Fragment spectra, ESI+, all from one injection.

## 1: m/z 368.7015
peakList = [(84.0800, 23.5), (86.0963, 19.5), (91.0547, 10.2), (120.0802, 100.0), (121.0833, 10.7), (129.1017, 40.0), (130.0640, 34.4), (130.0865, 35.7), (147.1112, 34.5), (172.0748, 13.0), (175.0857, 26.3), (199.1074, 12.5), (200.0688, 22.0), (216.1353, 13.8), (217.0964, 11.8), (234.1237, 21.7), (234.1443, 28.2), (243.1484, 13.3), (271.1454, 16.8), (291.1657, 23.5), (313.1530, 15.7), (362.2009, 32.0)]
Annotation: Low-mass fragments fit 130.0865 C6H12NO2+, 120.0802 C8H10N+, 91.0547 C7H7+, 86.0963 C5H12N+. tR 201 s.

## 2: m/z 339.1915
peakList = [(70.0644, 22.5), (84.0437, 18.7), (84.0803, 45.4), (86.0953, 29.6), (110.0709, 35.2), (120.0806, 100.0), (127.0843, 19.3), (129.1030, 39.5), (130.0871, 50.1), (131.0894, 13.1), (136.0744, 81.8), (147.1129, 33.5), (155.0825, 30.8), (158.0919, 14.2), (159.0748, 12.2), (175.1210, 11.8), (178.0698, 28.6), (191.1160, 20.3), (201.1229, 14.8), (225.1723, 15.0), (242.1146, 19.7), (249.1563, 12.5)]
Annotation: Tentative composition C17H27N2O5+. tR 186 s.
Assigned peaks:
  242.1146 C12H18O5+•
  201.1229 C9H17N2O3+ (C8H10O2 lost)
  147.1129 C6H15N2O2+ (C11H12O3 lost)
  130.0871 C6H12NO2+
  129.1030 C6H13N2O+
  120.0806 C8H10N+
  84.0803 C5H10N+
  84.0437 C4H6NO+
  70.0644 C4H8N+

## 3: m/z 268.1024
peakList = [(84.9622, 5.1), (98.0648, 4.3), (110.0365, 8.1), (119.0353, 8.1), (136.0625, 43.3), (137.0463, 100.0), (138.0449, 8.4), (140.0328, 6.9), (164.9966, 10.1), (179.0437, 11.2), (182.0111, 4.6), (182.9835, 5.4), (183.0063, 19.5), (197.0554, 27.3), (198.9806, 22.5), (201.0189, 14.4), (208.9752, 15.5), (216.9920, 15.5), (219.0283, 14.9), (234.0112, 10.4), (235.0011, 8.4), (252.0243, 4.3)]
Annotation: Tentative composition C10H14N5O4+. tR 45 s.
Assigned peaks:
  197.0554 C8H9N2O4+ (C2H5N3 lost)
  179.0437 C6H5N5O2+•
  137.0463 C5H5N4O+ (C5H9NO3 lost)
  136.0625 C5H6N5+ (C5H8O4 lost)
  119.0353 C5H3N4+ (C5H11NO4 lost)
Chance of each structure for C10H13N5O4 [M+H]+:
  Adenosine, Nc1ncnc2c1ncn2C1OC(CO)C(O)C1O (18%)
  2-(6-aminopurin-9-yl)-5-methoxyoxolane-3,4-diol, COC1OC(n2cnc3c(N)ncnc32)C(O)C1O (5%)
  something else (77%)

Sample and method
Organism or sample type: Acinonyx jubatus
Instrument: maXis
Sample: method: C18 positive ESI maXis; material: feces; health: unhealthy; time: Day 2
Data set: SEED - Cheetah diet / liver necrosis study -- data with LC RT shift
